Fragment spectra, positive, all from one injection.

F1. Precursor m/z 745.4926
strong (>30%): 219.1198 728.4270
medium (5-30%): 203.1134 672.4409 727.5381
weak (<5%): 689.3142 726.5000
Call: Tentative composition C44H65N4O6+. This ion alone may not settle the call. RT 660 s.

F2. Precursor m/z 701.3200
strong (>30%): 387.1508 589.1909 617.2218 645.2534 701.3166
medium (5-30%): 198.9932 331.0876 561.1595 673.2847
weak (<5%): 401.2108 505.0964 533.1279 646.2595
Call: Tentative formulas, best first: C37H49O13+ (92% of fragment height). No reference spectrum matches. RT 625 s.

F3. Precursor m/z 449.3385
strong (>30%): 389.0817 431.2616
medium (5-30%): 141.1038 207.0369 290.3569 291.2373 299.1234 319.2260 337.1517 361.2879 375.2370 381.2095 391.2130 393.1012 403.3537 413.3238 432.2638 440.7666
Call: Tentative composition C26H45N2O4+. This scan alone may not settle the call. RT 690 s.

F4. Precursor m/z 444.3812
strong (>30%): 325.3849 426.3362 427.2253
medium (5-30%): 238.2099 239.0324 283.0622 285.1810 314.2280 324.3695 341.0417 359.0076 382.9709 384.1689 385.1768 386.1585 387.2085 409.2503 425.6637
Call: Reads as siloxane background ion. This scan alone may not settle the call. RT 611 s.

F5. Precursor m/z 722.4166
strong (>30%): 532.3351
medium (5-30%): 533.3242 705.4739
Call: Tentatively Antioxidant TH-1790, Cc1cc(C(C)(C)C)c(O)c(C)c1Cn1c(=O)n(Cc2c(C)cc(C(C)(C)C)c(O)c2C)c(=O)n(Cc2c(C)cc(C(C)(C)C)c(O)c2C)c1=O (C42H57N3O6, [M+Na]+). Likely class: Benzene and substituted derivatives. This scan alone may not settle the call. RT 633 s.
Peak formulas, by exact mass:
  533.3242 C32H46NaO5+
Ranked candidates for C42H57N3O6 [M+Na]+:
  Antioxidant TH-1790, Cc1cc(C(C)(C)C)c(O)c(C)c1Cn1c(=O)n(Cc2c(C)cc(C(C)(C)C)c(O)c2C)c(=O)n(Cc2c(C)cc(C(C)(C)C)c(O)c2C)c1=O (0.53)
  CCc1cc(Cn2c(=O)n(Cc3cc(CC)c(O)c(C(C)(C)C)c3)c(=O)n(Cc3cc(CC)c(O)c(C(C)(C)C)c3)c2=O)cc(C(C)(C)C)c1O (0.03)
  CC(C)c1cc(Cn2c(=O)n(Cc3cc(C(C)C)c(O)c(C(C)C)c3)c(=O)n(Cc3cc(C(C)C)c(O)c(C(C)C)c3)c2=O)cc(C(C)C)c1O (0.03)
  none of these (0.41)

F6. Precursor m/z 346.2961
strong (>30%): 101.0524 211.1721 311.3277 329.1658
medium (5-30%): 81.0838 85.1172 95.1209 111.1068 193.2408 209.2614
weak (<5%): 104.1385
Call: Tentative composition C19H40NO4+. This scan alone may not settle the call. Some main peaks are unassigned, so the spectrum may be mixed. RT 605 s.

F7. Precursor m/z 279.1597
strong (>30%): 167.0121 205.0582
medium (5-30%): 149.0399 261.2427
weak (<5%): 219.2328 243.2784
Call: Composition C16H23O4+; not identified further. This scan alone may not settle the call. Some main peaks are unassigned, so the spectrum may be mixed. RT 698 s.

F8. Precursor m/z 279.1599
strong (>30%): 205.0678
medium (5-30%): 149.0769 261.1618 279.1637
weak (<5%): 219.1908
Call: Composition C16H23O4+; not identified further. This scan alone may not settle the call. Some main peaks are unassigned, so the spectrum may be mixed. RT 615 s.

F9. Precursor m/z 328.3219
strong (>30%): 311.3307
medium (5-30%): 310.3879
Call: Composition C20H42NO2+; not identified further. Some main peaks are unassigned, so the spectrum may be mixed. RT 639 s.

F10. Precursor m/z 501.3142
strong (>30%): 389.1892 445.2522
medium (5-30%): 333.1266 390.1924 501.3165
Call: Ion C30H46O4P+, likely [M+H]+ of C30H45O4P; structure open. RT 675 s.
Peak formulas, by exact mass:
  501.3165 C30H46O4P+ (precursor)
  445.2522 C26H38O4P+
  389.1892 C22H30O4P+
  333.1266 C18H22O4P+
Ranked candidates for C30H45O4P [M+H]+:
  CC1c2cc(C(C)(C)C)cc(C(C)(C)C)c2OP(=O)(O)Oc2c1cc(C(C)(C)C)cc2C(C)(C)C (0.22)
  Cc1c(C(C)(C)C)cc(C(C)(C)C)c2c1-c1c(C)c(C(C)(C)C)cc(C(C)(C)C)c1OP(=O)(O)O2 (0.06)
  CC(C)(C)c1cc2c(c(C(C)(C)C)c1)OP(=O)(O)Oc1c(cc(C(C)(C)C)cc1C(C)(C)C)CC2 (0.04)
  none of these (0.68)

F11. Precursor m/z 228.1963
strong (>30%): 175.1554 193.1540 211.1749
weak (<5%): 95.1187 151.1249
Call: Composition C13H26NO2+; not identified further. This scan alone may not settle the call. Some main peaks are unassigned, so the spectrum may be mixed. RT 580 s.

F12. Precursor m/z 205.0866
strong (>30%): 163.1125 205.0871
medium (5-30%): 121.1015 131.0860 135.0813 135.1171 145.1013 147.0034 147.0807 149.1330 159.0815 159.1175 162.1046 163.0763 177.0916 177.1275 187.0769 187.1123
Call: Tentative composition C12H13O3+. This scan alone may not settle the call. RT 762 s.

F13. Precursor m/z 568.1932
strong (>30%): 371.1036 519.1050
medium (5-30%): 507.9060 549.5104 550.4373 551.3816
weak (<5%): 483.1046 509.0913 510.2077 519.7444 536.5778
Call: Reads as siloxane background ion. This scan alone may not settle the call. RT 666 s.

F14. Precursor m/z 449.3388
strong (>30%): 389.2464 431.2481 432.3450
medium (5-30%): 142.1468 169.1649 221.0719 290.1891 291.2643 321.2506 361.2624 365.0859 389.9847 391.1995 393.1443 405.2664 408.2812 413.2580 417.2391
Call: Tentative composition C26H45N2O4+. This scan alone may not settle the call. RT 670 s.

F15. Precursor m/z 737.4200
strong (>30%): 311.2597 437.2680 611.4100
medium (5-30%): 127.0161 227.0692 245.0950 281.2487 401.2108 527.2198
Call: Tentative formulas, best first: C43H62O8P+ (100% of fragment height). If right, neutral C43H61O8P, [M+H]+. Under C43H62O8P+: peaks explained: 527.2198 C29H36O7P+, 311.2597 C19H35O3+, 281.2487 C18H33O2+, 245.0950 C11H18O4P+, 227.0692 C7H16O6P+, 127.0161 C2H8O4P+. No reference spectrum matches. RT 726 s.

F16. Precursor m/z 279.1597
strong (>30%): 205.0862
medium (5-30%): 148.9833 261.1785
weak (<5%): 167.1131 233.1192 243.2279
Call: Ion C16H23O4+, likely [M+H]+ of C16H22O4; structure open. RT 644 s.
Peak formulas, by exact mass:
  205.0862 C12H13O3+

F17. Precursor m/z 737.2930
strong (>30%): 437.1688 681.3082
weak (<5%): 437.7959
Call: Tentative formulas, best first: C34H51NaO14P+ (92% of fragment height). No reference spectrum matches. RT 672 s.

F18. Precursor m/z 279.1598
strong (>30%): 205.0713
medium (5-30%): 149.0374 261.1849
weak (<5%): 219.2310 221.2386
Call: Composition C16H23O4+; not identified further. This scan alone may not settle the call. Some main peaks are unassigned, so the spectrum may be mixed. RT 576 s.

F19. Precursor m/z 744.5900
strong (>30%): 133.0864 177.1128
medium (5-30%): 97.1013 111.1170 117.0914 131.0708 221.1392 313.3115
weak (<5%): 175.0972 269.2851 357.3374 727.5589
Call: Tentatively CCCCCCCCCCCCCCCCOCCOCCOCCOCCOCCOCCOCCOCCOCCOCCOCCO or a related isomer (C38H78O12, [M+NH4]+). RT 582 s.
Peak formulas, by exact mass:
  313.3115 C20H41O2+
  221.1392 C10H21O5+
  177.1128 C8H17O4+
  175.0972 C8H15O4+
  133.0864 C6H13O3+
  131.0708 C6H11O3+
  117.0914 C6H13O2+
  111.1170 C8H15+
  97.1013 C7H13+

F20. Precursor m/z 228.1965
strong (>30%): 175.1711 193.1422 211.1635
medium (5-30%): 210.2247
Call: Tentative composition C13H26NO2+. This scan alone may not settle the call. Some main peaks are unassigned, so the spectrum may be mixed. RT 612 s.

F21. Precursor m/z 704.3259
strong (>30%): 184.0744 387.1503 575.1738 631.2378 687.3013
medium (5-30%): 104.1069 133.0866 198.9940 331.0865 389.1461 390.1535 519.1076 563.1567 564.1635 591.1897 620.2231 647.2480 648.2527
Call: Losses from the precursor: NH3 to 687.3013. Low-mass fragments fit 133.0866 C6H13O3+, 104.1069 C5H14NO+. Often a marker: 104.1069 (choline); isomers are possible. No confident formula. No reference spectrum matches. RT 590 s.

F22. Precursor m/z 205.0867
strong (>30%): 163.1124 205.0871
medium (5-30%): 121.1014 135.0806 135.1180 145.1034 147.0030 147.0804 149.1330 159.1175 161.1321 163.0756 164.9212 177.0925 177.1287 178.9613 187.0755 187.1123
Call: Tentative composition C12H13O3+. This scan alone may not settle the call. RT 737 s.

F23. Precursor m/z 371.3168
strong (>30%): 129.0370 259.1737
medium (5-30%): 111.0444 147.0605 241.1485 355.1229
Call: Composition C22H43O4+; not identified further. This scan alone may not settle the call. Some main peaks are unassigned, so the spectrum may be mixed. RT 710 s.

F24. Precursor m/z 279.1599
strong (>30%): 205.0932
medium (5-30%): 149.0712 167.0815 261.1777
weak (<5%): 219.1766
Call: Composition C16H23O4+; not identified further. This scan alone may not settle the call. Some main peaks are unassigned, so the spectrum may be mixed. RT 760 s.

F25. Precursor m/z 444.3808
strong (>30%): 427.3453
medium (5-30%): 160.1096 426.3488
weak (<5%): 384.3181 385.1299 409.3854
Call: Tentative composition C24H50N3O4+. This scan alone may not settle the call. Some main peaks are unassigned, so the spectrum may be mixed. RT 580 s.

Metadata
Organism: Homo sapiens
Instrument: LTQ Velos ETD
Sample: clinical group: reference population, no known metabolic disease; material: cerebrospinal fluid; method: LC-MS/MS lipidomics, positive mode
Dataset: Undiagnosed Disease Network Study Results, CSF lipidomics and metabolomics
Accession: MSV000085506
